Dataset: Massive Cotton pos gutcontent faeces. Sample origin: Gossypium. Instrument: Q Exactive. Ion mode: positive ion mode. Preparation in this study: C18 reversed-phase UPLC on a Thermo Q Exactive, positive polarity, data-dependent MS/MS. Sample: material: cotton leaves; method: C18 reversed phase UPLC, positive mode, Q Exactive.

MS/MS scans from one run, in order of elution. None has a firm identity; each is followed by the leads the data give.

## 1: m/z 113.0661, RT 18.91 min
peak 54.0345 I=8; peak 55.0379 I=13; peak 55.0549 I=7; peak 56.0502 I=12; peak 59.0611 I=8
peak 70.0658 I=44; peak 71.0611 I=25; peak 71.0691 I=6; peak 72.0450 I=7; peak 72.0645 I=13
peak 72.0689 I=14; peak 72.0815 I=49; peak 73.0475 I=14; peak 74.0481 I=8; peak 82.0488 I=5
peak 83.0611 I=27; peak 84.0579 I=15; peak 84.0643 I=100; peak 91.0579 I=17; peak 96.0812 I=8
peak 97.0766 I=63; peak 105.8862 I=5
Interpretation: No confident formula. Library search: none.

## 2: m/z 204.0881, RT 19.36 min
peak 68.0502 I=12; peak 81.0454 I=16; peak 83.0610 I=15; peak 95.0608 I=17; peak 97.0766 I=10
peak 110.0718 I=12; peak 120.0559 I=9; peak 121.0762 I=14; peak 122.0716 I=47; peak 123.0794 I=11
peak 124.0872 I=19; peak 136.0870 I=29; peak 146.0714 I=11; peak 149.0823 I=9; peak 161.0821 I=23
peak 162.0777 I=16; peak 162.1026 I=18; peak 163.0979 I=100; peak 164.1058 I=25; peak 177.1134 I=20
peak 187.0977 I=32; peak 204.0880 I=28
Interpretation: Mass differences fit C2H2O to 162.0777, HNCO to 161.0821. By mass alone: 162.0777 C7H8N5+, 146.0714 C8H8N3+, 136.0870 C7H10N3+, 124.0872 C6H10N3+, 122.0716 C6H8N3+, 121.0762 C7H9N2+, 120.0559 C6H6N3+, 110.0718 C5H8N3+, 95.0608 C5H7N2+, 83.0610 C4H7N2+, 81.0454 C4H5N2+, 68.0502 C4H6N+. No confident formula. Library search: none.

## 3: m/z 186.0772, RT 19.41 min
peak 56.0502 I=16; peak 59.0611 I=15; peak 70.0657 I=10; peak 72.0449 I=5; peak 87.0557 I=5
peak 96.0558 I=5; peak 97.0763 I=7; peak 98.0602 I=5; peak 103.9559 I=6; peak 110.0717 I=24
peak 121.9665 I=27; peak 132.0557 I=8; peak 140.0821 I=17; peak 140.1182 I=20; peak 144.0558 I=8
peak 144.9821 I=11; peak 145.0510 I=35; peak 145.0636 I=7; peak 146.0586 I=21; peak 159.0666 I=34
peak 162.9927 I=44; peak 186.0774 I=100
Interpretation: Best ion formula, uncertain: C9H8N5+. The call may need more than this one scan.

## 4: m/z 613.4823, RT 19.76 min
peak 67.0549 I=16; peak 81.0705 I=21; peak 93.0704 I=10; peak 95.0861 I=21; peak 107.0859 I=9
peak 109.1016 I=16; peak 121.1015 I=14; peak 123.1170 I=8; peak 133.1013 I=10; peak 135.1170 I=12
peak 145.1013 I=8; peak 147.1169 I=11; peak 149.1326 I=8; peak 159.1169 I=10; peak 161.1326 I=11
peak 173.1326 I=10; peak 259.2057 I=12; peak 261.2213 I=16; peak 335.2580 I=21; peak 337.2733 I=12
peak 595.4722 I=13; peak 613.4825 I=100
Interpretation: The ion is C39H65O5+. Likely class: Glycerolipids.
Assigned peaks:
67.0549 C5H7+
81.0705 C6H9+
93.0704 C7H9+
95.0861 C7H11+
107.0859 C8H11+
109.1016 C8H13+
121.1015 C9H13+
123.1170 C9H15+
133.1013 C10H13+
135.1170 C10H15+
145.1013 C11H13+
147.1169 C11H15+
149.1326 C11H17+
159.1169 C12H15+
161.1326 C12H17+
173.1326 C13H17+
259.2057 C18H27O+
595.4722 C39H63O4+ loss of H2O
613.4825 precursor

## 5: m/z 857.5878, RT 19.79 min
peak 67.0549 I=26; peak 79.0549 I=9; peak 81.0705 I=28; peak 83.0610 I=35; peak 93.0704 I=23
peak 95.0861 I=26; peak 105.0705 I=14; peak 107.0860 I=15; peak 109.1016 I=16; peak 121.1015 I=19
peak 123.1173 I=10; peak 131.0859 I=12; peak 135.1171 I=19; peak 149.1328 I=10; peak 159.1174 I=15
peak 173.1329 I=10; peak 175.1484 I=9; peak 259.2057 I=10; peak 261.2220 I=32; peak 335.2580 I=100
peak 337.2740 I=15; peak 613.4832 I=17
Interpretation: By mass alone: 173.1329 C13H17+, 159.1174 C12H15+, 149.1328 C11H17+, 135.1171 C10H15+, 131.0859 C10H11+, 123.1173 C9H15+, 121.1015 C9H13+, 109.1016 C8H13+, 107.0860 C8H11+, 105.0705 C8H9+, 95.0861 C7H11+, 93.0704 C7H9+, 83.0610 C4H7N2+, 81.0705 C6H9+, 79.0549 C6H7+, 67.0549 C5H7+. No confident formula. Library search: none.

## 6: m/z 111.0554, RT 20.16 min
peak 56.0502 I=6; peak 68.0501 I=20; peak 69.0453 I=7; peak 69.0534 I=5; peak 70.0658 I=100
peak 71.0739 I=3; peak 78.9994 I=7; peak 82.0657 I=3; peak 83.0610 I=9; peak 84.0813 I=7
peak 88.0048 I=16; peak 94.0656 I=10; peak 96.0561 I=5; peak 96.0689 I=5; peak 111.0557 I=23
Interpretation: Best ion formula, uncertain: C5H7N2O+. This ion alone may not settle the call.

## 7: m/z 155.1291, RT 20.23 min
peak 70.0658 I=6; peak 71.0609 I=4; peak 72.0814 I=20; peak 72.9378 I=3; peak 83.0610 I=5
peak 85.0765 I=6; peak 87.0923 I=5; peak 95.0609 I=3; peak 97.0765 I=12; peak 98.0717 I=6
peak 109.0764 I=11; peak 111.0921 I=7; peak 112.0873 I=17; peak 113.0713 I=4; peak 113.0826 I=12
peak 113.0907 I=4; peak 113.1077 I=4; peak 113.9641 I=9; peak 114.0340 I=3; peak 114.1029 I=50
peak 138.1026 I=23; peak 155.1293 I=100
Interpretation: The ion is C7H15N4+. A better scan would help confirm this.
Assigned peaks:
70.0658 C4H8N+ loss of C3H7N3
71.0609 C3H7N2+ loss of C4H8N2
72.0814 C4H10N+ loss of C3H5N3
83.0610 C4H7N2+ loss of C3H8N2
85.0765 C4H9N2+ loss of C3H6N2
87.0923 C4H11N2+ loss of C3H4N2
95.0609 C5H7N2+ loss of C2H8N2
97.0765 C5H9N2+ loss of C2H6N2
98.0717 C4H8N3+ loss of C3H7N
109.0764 C6H9N2+ loss of CH6N2
111.0921 C6H11N2+ loss of CH4N2
112.0873 C5H10N3+ loss of C2H5N
113.0826 C4H9N4+ loss of C3H6
113.1077 C6H13N2+ loss of CH2N2
114.1029 C5H12N3+ loss of C2H3N
138.1026 C7H12N3+ loss of NH3
155.1293 precursor

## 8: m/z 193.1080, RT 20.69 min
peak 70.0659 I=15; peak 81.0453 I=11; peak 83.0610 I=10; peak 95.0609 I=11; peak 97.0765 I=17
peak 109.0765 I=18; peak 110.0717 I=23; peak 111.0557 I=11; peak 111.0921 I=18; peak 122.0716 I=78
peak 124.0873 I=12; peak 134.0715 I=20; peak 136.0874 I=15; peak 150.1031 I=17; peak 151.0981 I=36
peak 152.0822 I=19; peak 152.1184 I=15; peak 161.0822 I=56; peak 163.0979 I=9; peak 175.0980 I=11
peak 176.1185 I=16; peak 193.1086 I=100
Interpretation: Best ion formula, uncertain: C9H13N4O+.
Assigned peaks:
70.0659 C4H8N+
81.0453 C4H5N2+
83.0610 C4H7N2+
95.0609 C5H7N2+ loss of C4H6N2O
97.0765 C5H9N2+ loss of C4H4N2O
109.0765 C6H9N2+ loss of C3H4N2O
110.0717 C5H8N3+ loss of C4H5NO
111.0557 C5H7N2O+ loss of C4H6N2
111.0921 C6H11N2+ loss of C3H2N2O
122.0716 C6H8N3+ loss of C3H5NO
124.0873 C6H10N3+ loss of C3H3NO
134.0715 C7H8N3+ loss of C2H5NO
136.0874 C7H10N3+ loss of C2H3NO
150.1031 C8H12N3+ loss of HNCO
151.0981 C7H11N4+ loss of C2H2O
152.0822 C7H10N3O+ loss of C2H3N
161.0822 C8H9N4+ loss of CH4O
163.0979 C8H11N4+ loss of CH2O
175.0980 C9H11N4+ loss of H2O
193.1086 precursor

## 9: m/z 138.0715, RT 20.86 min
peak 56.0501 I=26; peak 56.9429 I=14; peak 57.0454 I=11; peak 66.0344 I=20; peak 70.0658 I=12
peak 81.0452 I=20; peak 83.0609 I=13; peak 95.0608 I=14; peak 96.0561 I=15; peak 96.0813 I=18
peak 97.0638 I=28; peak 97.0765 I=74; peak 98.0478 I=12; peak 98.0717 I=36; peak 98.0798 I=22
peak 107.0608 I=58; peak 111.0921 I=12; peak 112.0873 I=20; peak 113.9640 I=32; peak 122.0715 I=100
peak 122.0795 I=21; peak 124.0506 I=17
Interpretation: No confident formula. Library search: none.

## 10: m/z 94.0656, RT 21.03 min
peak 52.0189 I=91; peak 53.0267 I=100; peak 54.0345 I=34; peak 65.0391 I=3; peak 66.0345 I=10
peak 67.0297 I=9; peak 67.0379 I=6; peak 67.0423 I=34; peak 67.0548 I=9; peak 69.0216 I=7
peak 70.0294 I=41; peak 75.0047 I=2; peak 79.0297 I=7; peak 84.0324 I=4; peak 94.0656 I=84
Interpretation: Mass differences fit C2H4 to 66.0345, C3H6 to 52.0189. By mass alone: 67.0548 C5H7+, 66.0345 C4H4N+, 54.0345 C3H4N+, 52.0189 C3H2N+. No confident formula. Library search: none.

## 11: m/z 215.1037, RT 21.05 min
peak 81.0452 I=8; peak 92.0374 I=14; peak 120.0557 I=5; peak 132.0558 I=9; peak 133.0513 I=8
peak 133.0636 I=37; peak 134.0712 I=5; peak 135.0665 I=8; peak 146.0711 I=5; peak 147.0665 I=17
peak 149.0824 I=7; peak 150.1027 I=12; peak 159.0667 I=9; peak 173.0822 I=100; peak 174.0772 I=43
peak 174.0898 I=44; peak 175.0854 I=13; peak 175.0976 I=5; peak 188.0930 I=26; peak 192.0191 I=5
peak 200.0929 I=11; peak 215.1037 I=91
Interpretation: Best ion formula, uncertain: C10H11N6+. The call may need more than this one scan.
Assigned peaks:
81.0452 C4H5N2+
92.0374 C5H4N2+•
120.0557 C6H6N3+ loss of C4H5N3
132.0558 C7H6N3+ loss of C3H5N3
133.0513 C6H5N4+ loss of C4H6N2
133.0636 C7H7N3+•
134.0712 C7H8N3+ loss of C3H3N3
146.0711 C8H8N3+ loss of C2H3N3
147.0665 C7H7N4+ loss of C3H4N2
149.0824 C7H9N4+ loss of C3H2N2
159.0667 C8H7N4+ loss of C2H4N2
173.0822 C9H9N4+ loss of CH2N2
174.0772 C8H8N5+ loss of C2H3N
174.0898 C9H10N4+•
175.0976 C9H11N4+ loss of CN2
188.0930 C9H10N5+ loss of HCN
215.1037 precursor

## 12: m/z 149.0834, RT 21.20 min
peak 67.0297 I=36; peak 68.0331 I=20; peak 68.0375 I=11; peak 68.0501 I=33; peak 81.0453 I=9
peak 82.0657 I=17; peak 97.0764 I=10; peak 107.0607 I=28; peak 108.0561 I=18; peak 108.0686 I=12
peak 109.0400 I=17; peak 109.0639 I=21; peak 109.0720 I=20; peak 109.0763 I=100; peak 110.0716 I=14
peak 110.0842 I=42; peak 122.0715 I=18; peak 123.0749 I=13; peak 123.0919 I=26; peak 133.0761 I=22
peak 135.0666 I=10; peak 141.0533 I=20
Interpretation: By mass alone: 122.0715 C6H8N3+, 108.0561 C5H6N3+, 107.0607 C6H7N2+, 82.0657 C5H8N+, 81.0453 C4H5N2+, 68.0501 C4H6N+, 67.0297 C3H3N2+. No confident formula. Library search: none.

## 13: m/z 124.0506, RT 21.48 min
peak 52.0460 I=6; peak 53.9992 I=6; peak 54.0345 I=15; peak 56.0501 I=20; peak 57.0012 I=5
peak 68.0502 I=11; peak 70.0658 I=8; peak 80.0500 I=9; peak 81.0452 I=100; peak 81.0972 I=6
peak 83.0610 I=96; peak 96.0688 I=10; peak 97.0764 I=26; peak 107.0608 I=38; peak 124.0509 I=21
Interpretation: Likely formula C5H5N3O ([M+H]+, ion C5H6N3O+).

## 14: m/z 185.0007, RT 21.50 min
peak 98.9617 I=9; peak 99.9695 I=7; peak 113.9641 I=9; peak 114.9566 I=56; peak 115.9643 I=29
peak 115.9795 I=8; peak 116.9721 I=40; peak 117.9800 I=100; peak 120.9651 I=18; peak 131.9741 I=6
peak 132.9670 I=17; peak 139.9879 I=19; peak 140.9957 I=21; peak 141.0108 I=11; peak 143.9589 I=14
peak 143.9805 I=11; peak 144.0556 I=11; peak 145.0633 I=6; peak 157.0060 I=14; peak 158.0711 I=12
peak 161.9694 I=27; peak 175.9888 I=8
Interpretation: Likely inorganic or metal-containing ion.

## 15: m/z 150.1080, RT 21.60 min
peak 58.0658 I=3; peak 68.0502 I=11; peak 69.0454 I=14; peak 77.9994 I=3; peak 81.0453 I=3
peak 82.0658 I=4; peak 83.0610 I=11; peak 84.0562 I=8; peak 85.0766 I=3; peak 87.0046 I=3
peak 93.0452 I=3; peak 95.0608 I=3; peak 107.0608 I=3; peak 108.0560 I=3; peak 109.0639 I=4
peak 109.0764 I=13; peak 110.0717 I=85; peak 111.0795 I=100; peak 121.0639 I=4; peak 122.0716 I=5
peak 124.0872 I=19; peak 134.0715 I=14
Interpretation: No confident formula. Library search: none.

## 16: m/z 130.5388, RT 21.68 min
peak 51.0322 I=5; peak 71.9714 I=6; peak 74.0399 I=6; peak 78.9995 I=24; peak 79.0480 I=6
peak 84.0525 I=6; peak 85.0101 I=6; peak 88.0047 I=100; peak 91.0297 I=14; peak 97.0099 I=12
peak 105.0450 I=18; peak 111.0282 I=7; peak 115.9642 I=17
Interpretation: No confident formula. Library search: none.

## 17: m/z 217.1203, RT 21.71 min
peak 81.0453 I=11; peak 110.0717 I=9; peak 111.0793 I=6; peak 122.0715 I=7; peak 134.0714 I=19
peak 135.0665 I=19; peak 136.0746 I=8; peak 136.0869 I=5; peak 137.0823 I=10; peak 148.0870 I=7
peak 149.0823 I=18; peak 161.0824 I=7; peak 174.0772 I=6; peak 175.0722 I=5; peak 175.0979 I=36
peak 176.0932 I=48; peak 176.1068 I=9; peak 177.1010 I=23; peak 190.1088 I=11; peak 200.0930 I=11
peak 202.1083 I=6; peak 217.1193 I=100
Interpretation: Best ion formula, uncertain: C10H13N6+.
Assigned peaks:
81.0453 C4H5N2+
110.0717 C5H8N3+
122.0715 C6H8N3+ loss of C4H5N3
134.0714 C7H8N3+ loss of C3H5N3
135.0665 C6H7N4+ loss of C4H6N2
136.0746 C6H8N4+•
136.0869 C7H10N3+ loss of C3H3N3
137.0823 C6H9N4+ loss of C4H4N2
148.0870 C8H10N3+ loss of C2H3N3
149.0823 C7H9N4+ loss of C3H4N2
161.0824 C8H9N4+ loss of C2H4N2
174.0772 C8H8N5+ loss of C2H5N
175.0979 C9H11N4+ loss of CH2N2
176.0932 C8H10N5+ loss of C2H3N
176.1068 C9H12N4+•
177.1010 C8H11N5+•
190.1088 C9H12N5+ loss of HCN
200.0930 C10H10N5+ loss of NH3
217.1193 precursor

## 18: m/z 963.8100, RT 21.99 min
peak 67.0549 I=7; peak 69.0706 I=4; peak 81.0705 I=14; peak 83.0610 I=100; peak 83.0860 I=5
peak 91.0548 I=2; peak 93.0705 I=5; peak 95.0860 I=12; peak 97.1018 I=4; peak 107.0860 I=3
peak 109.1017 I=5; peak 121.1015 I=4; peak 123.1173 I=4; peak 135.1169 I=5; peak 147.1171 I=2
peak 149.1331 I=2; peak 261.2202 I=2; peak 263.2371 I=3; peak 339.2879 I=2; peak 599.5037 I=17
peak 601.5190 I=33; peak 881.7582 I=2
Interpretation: By mass alone: 109.1017 C8H13+, 95.0860 C7H11+, 83.0610 C4H7N2+, 81.0705 C6H9+, 67.0549 C5H7+. No confident formula. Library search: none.

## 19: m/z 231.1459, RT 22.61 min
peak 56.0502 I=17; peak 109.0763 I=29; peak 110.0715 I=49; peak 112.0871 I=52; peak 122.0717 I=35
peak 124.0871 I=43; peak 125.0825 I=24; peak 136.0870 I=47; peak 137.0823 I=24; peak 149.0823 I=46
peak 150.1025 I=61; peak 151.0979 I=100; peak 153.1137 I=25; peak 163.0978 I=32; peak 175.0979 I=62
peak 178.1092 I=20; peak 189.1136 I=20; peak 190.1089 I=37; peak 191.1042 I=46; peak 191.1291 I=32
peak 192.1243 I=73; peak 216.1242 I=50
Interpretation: By mass alone: 153.1137 C7H13N4+, 125.0825 C5H9N4+, 124.0871 C6H10N3+, 112.0871 C5H10N3+, 110.0715 C5H8N3+, 109.0763 C6H9N2+, 56.0502 C3H6N+. No confident formula. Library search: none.

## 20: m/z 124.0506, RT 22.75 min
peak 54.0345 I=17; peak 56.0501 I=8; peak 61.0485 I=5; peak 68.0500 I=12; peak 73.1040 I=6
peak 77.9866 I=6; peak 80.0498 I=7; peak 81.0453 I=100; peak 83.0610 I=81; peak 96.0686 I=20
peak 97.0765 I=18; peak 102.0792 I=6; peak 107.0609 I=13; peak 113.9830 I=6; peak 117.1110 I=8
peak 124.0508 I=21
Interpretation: Likely formula C5H5N3O ([M+H]+, ion C5H6N3O+).

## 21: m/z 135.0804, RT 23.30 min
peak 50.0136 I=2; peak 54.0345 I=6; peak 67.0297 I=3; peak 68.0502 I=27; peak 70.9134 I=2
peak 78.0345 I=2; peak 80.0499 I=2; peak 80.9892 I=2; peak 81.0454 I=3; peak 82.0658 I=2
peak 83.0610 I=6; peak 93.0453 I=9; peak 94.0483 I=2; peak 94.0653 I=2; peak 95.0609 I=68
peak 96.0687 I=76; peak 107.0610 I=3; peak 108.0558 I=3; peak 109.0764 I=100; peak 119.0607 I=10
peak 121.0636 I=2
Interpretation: By mass alone: 119.0607 C7H7N2+, 95.0609 C5H7N2+, 93.0453 C5H5N2+, 68.0502 C4H6N+. No confident formula. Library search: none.

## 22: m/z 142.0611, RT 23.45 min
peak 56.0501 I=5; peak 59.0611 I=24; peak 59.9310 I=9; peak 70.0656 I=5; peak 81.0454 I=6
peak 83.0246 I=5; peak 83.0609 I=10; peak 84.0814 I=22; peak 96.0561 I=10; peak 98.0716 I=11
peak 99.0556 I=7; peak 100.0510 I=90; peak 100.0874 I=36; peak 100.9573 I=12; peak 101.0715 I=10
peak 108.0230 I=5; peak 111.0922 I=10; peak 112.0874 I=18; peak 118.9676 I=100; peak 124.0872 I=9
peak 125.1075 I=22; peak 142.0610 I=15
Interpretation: Likely formula C5H7N3O2 ([M+H]+, ion C5H8N3O2+).
